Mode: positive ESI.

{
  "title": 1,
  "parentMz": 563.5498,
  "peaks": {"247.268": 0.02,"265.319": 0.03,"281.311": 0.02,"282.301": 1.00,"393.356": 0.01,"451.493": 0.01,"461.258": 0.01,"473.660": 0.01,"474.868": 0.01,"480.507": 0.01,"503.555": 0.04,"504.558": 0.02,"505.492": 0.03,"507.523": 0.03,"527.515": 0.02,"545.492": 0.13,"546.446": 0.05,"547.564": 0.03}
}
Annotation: Best ion formula, uncertain: C36H71N2O2+. Another ion of the same compound would help confirm this. tR 1538 s.

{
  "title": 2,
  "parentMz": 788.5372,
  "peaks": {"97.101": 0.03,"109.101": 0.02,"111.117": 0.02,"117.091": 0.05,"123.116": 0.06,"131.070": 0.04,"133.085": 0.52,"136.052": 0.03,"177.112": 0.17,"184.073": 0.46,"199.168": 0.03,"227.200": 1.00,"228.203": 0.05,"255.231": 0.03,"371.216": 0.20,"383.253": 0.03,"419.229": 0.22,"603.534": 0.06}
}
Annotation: Likely the lipid PS 36:2 (C42H78NO10P, [M+H]+). tR 1539 s.
Peaks: 603.534 = C39H71O4+; 419.229 = C23H33NO6+•; 227.200 = C14H27O2+; 184.073 = C5H15NO4P+; 131.070 = C6H11O3+; 123.116 = C9H15+; 117.091 = C6H13O2+

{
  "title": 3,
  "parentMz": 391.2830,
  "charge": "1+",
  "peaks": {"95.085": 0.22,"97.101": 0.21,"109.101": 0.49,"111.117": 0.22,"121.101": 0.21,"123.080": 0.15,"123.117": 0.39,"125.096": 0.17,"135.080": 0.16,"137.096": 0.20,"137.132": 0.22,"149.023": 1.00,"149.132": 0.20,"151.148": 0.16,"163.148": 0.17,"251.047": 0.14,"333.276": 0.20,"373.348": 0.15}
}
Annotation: Likely formula C24H38O4 ([M+H]+, ion C24H39O4+). tR 1543 s.
Peaks: 163.148 = C12H19+; 151.148 = C11H19+; 149.132 = C11H17+; 149.023 = C8H5O3+; 137.132 = C10H17+; 137.096 = C9H13O+; 135.080 = C9H11O+; 125.096 = C8H13O+; 123.117 = C9H15+; 123.080 = C8H11O+; 121.101 = C9H13+; 111.117 = C8H15+; 109.101 = C8H13+; 97.101 = C7H13+; 95.085 = C7H11+

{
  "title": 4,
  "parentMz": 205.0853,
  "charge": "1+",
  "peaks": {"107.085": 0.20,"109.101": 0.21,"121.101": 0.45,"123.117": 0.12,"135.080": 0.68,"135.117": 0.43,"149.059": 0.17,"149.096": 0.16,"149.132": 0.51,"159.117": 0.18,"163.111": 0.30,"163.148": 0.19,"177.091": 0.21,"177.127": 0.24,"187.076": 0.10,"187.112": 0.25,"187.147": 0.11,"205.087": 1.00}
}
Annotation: The ion is C12H13O3+. tR 1544 s.

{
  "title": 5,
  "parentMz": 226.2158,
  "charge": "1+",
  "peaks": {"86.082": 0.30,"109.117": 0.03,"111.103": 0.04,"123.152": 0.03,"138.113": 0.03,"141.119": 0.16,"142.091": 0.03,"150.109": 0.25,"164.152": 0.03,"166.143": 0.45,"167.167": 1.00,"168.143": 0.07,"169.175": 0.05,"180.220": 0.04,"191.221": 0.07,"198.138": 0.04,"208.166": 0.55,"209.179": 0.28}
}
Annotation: Best ion formula, uncertain: C14H28NO+. Much of the strong signal is not assigned to this ion. tR 1547 s.

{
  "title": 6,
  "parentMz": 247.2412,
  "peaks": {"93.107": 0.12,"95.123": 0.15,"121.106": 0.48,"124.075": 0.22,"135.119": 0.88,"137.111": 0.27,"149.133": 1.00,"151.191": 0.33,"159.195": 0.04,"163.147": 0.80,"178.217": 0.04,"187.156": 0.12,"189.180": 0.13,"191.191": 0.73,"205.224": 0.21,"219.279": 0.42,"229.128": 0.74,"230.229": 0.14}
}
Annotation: Best ion formula, uncertain: C18H31+. Much of the strong signal is not assigned to this ion. tR 1549 s.

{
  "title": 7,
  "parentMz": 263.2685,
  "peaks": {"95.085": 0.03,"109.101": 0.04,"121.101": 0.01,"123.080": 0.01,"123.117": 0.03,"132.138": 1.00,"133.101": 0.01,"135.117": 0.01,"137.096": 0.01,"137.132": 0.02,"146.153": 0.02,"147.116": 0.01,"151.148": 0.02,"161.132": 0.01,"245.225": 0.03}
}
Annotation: Best ion formula, uncertain: C14H35N2O2+. tR 1556 s.
Peaks: 132.138 = C7H18NO+; 109.101 = C8H13+

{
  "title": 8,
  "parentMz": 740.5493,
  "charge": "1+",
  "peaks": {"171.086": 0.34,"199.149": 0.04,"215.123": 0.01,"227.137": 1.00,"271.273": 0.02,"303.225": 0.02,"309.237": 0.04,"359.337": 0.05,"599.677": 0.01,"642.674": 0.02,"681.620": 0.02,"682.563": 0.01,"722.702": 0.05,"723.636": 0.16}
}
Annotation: The ion is C38H78NO12+. A better scan would help confirm this. Much of the strong signal is not assigned to this ion. tR 1558 s.

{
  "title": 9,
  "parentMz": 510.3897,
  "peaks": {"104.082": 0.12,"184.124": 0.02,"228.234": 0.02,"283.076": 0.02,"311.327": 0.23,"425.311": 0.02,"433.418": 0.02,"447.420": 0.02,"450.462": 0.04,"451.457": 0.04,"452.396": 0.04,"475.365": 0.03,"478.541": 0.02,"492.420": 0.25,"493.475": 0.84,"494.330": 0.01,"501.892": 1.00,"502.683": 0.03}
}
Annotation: Best ion formula, uncertain: C26H57NO6P+. Much of the strong signal is not assigned to this ion. tR 1565 s.

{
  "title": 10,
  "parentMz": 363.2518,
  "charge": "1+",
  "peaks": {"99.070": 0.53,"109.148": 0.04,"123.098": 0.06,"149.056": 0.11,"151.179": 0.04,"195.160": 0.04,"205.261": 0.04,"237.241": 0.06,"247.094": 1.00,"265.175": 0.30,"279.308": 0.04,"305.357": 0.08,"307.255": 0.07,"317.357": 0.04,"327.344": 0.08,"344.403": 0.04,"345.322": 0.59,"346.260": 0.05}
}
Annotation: The ion is C22H35O4+. A better scan would help confirm this. Much of the strong signal is not assigned to this ion. tR 1567 s.

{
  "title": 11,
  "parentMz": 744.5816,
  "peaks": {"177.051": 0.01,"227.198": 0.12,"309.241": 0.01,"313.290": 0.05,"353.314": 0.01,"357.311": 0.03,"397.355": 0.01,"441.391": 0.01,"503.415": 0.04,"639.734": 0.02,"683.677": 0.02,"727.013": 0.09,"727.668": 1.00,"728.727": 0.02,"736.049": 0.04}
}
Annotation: Best ion formula, uncertain: C38H82NO12+. A better scan would help confirm this. Much of the strong signal is not assigned to this ion. tR 1571 s.

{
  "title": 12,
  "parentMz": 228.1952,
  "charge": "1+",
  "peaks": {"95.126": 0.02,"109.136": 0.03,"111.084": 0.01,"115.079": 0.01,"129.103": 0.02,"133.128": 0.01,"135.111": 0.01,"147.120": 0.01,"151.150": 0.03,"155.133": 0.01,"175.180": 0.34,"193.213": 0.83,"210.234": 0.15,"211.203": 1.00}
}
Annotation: The ion is C13H26NO2+. A better scan would help confirm this. Much of the strong signal is not assigned to this ion. tR 1572 s.

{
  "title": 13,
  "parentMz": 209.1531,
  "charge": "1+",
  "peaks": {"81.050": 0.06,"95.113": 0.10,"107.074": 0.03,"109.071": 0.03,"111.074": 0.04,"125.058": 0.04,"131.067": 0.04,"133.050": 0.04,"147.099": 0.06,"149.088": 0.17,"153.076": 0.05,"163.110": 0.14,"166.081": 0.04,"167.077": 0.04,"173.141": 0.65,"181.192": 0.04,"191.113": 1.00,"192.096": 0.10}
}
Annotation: The ion is C13H21O2+. A better scan would help confirm this. Much of the strong signal is not assigned to this ion. tR 1579 s.

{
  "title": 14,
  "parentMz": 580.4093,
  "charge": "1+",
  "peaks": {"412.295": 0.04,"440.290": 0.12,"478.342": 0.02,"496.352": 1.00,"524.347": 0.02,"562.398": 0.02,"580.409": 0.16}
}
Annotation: Best ion formula, uncertain: C35H54N3O4+. tR 1587 s.
Peaks: 580.409 = C35H54N3O4+ (precursor); 496.352 = C30H46N3O3+ loss of C5H8O; 440.290 = C26H38N3O3+

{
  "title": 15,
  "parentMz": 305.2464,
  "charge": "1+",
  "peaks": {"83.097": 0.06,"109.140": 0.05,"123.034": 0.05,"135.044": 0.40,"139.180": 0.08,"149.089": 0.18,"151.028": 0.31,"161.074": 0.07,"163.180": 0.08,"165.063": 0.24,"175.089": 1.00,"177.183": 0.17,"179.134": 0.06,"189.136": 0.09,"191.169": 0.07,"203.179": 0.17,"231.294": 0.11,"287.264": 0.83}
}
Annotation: Best ion formula, uncertain: C20H33O2+. Much of the strong signal is not assigned to this ion. tR 1596 s.

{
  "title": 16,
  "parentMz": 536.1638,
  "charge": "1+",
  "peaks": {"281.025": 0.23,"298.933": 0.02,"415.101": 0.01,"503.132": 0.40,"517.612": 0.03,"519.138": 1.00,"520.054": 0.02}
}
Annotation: Reads as siloxane background ion. A better scan would help confirm this. tR 1598 s.

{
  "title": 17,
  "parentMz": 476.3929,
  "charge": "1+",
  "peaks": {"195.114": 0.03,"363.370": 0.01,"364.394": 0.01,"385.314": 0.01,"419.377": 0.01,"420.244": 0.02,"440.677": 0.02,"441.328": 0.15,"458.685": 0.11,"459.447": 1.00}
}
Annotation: Best ion formula, uncertain: C26H54NO6+. A better scan would help confirm this. Much of the strong signal is not assigned to this ion. tR 1602 s.

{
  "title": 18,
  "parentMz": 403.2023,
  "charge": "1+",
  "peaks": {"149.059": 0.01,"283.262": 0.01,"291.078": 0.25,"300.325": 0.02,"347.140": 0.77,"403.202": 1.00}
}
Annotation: Best ion formula, uncertain: C23H32O4P+. tR 1606 s.
Peaks: 403.202 = C23H32O4P+ (precursor); 347.140 = C19H24O4P+ loss of C4H8; 291.078 = C15H16O4P+
Chance of each structure for C23H31O4P [M+H]+: 16% Cc1cc2c(c(C(C)(C)C)c1)OP(=O)(O)Oc1c(cc(C)cc1C(C)(C)C)C2; 84% other

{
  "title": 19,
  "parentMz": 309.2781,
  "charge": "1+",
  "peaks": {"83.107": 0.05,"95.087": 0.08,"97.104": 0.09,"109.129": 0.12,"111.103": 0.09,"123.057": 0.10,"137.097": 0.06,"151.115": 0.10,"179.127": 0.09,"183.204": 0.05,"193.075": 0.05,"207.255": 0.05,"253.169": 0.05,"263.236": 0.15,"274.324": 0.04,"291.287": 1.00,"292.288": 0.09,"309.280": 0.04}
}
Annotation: The ion is C20H37O2+. A better scan would help confirm this. Much of the strong signal is not assigned to this ion. tR 1612 s.

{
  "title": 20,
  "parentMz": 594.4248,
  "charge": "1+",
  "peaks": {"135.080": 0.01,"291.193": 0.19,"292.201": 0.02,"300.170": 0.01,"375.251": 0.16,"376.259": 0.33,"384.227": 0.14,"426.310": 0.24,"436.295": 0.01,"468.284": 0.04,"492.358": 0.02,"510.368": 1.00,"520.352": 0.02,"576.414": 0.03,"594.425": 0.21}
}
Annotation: Formula candidates: C36H56N3O4+ 0.41. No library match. tR 1618 s.

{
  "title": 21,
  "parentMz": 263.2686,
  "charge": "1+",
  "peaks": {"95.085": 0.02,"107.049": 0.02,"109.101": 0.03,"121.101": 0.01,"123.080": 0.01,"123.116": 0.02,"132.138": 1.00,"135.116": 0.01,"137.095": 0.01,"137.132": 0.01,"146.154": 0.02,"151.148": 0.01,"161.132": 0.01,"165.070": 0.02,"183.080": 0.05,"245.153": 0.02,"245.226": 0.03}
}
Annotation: Best ion formula, uncertain: C14H35N2O2+. tR 1621 s.
Peaks: 132.138 = C7H18NO+

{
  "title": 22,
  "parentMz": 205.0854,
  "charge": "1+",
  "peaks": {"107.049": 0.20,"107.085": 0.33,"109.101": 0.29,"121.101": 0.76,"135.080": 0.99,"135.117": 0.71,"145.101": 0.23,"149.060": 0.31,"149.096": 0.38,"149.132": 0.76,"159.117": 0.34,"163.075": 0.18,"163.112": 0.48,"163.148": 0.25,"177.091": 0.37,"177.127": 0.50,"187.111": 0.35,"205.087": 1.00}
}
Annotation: The ion is C12H13O3+. tR 1643 s.

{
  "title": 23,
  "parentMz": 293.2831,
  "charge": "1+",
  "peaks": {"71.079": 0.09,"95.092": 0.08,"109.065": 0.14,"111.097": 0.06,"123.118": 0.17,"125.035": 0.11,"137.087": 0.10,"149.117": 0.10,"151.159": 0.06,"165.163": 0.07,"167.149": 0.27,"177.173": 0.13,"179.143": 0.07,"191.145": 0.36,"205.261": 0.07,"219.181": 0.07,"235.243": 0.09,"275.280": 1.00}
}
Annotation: The ion is C20H37O+. A better scan would help confirm this. Much of the strong signal is not assigned to this ion. tR 1652 s.

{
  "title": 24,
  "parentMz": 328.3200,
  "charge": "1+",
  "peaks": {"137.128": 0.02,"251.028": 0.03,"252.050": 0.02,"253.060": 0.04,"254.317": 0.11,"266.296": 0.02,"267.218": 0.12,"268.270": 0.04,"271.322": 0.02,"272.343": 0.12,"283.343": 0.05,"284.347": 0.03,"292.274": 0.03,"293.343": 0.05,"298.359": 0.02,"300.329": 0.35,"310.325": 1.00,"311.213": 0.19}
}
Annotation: Best ion formula, uncertain: C20H42NO2+. Much of the strong signal is not assigned to this ion. tR 1653 s.

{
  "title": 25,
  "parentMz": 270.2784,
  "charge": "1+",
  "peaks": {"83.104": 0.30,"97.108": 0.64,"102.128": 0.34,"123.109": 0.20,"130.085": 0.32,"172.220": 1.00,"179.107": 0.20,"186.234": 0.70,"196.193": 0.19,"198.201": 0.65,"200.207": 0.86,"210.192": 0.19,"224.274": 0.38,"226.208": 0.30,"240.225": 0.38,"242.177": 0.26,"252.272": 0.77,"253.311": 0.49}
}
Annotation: Best ion formula, uncertain: C17H36NO+. Much of the strong signal is not assigned to this ion. tR 1658 s.

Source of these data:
Organism: Homo sapiens
Mass spectrometer: LTQ Orbitrap Velos
Material: primary lung fibroblasts
Time: 24 h
Treatment: mock infection (control)
Method: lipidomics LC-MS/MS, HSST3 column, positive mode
Study: Primary human fibroblasts Lipidome response to an icMERS coronavirus (GNPS)
